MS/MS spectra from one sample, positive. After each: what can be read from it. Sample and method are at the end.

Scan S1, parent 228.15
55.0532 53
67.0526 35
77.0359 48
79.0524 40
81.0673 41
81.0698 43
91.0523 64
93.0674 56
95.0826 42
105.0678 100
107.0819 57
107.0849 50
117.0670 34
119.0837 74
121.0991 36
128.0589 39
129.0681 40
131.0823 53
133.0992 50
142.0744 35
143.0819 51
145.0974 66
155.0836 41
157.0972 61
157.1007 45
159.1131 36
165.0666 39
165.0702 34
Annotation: By mass alone: 107.0819 C3H11N2O2+, 81.0698 C6H9+. Formula: undetermined. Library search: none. RT = 1632 s

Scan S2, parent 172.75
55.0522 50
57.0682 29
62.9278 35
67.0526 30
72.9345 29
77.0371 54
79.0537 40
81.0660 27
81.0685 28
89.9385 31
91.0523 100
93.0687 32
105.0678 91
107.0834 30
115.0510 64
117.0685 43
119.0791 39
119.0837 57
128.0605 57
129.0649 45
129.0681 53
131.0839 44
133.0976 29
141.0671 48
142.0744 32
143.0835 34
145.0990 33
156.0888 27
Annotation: Formula: undetermined. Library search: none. RT = 1632 s

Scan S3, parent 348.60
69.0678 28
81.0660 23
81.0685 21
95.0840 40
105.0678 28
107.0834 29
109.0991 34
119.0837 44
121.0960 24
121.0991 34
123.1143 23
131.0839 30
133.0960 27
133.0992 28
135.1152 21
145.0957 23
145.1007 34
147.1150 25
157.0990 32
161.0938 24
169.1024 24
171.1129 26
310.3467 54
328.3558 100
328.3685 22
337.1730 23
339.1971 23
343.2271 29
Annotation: Formula: undetermined. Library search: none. RT = 1633 s

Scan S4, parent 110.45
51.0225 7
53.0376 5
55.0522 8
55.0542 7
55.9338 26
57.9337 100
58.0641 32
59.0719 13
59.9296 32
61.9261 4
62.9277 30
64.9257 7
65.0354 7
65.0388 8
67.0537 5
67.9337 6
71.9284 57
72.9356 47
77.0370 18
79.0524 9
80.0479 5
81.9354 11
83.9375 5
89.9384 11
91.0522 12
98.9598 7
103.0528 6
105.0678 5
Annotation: Formula: undetermined. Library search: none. RT = 1634 s

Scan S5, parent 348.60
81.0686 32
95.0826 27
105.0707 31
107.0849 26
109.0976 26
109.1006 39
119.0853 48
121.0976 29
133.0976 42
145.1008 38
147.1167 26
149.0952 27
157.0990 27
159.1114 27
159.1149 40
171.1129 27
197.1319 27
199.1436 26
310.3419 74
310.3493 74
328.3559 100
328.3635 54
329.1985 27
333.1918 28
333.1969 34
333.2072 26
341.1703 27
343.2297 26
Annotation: By mass alone: 147.1167 C11H15+, 121.0976 C4H13N2O2+, 119.0853 C9H11+. Formula: undetermined. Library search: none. RT = 1634 s

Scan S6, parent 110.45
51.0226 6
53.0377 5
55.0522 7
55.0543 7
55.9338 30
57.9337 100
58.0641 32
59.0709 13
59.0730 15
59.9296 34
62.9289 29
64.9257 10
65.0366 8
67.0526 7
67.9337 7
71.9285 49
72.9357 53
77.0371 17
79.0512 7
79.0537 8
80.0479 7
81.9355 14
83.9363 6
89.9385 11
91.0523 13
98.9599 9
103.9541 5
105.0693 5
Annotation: Formula: undetermined. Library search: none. RT = 1634 s

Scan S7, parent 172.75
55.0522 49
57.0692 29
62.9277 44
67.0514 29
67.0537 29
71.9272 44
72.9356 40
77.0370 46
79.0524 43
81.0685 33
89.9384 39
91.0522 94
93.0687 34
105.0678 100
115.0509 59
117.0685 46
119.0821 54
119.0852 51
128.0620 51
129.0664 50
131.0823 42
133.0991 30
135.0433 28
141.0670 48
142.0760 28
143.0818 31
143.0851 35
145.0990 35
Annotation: Formula: undetermined. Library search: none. RT = 1634 s

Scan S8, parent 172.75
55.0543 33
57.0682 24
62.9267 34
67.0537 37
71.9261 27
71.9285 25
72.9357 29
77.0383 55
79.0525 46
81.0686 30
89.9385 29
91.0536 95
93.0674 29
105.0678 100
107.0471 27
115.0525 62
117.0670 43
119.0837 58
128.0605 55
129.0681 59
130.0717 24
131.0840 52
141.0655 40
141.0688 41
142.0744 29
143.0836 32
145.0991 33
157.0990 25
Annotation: Formula: undetermined. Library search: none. RT = 1633 s

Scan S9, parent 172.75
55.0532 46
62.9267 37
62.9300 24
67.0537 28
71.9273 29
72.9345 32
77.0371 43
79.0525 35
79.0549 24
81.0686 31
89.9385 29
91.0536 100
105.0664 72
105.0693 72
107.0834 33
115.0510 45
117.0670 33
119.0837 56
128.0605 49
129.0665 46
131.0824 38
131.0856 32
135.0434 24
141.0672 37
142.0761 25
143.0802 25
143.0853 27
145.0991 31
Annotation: Formula: undetermined. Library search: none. RT = 1634 s

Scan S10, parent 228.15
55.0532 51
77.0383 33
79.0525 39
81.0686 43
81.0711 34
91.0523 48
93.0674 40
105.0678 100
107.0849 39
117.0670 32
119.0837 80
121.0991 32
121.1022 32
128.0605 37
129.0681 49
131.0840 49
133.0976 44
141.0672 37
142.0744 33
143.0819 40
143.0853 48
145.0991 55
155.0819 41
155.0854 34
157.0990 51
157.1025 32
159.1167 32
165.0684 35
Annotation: By mass alone: 159.1167 C12H15+, 155.0854 C12H11+, 77.0383 C6H5+. Formula: undetermined. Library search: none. RT = 1634 s

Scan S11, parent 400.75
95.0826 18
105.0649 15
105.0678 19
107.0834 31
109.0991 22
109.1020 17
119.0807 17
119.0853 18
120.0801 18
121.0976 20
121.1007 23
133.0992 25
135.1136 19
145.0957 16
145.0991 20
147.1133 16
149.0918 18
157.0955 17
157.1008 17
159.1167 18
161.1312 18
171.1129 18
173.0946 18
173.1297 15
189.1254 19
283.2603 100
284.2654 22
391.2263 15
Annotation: By mass alone: 171.1129 C8H15N2O2+, 159.1167 C12H15+, 149.0918 C5H13N2O3+, 147.1133 C6H15N2O2+, 121.0976 C4H13N2O2+, 119.0853 C9H11+. Formula: undetermined. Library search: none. RT = 1634 s

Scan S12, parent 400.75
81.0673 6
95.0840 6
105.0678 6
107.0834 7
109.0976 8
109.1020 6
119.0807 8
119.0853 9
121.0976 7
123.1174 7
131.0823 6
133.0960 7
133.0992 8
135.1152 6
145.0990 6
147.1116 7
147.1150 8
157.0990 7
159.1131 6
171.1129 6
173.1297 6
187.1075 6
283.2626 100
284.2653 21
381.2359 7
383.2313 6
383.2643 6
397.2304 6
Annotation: By mass alone: 171.1129 C8H15N2O2+, 159.1131 C7H15N2O2+, 123.1174 C9H15+, 121.0976 C4H13N2O2+, 119.0853 C9H11+. Formula: undetermined. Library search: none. RT = 1632 s

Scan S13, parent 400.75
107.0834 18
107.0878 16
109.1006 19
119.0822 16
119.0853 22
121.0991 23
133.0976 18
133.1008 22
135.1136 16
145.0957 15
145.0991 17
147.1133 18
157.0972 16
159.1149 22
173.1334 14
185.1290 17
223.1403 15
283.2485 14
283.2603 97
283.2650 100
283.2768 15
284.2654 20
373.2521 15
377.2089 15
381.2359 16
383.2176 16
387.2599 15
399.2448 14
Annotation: By mass alone: 147.1133 C6H15N2O2+, 119.0853 C9H11+. Formula: undetermined. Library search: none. RT = 1633 s

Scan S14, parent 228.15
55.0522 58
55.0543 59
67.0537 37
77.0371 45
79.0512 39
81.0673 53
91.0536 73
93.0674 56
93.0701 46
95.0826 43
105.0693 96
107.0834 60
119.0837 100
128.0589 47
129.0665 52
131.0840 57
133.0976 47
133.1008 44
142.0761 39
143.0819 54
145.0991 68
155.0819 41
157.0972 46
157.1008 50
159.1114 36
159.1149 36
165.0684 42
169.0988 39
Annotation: By mass alone: 93.0701 C7H9+, 55.0543 C4H7+. Formula: undetermined. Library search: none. RT = 1633 s

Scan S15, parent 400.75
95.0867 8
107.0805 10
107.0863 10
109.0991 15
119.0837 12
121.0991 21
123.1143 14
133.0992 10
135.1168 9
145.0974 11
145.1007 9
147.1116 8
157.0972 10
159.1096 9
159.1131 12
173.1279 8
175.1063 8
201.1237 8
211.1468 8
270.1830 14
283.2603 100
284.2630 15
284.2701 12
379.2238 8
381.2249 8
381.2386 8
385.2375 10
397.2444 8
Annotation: By mass alone: 159.1131 C7H15N2O2+, 135.1168 C10H15+. Formula: undetermined. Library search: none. RT = 1633 s

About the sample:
Organism listed for the study: Water
Study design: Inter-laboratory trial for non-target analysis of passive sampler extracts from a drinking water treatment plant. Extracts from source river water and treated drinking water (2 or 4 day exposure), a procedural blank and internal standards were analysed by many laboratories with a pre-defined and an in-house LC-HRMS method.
Method: in-house method, reversed-phase LC-HRMS
Material: river water passive sampler extract
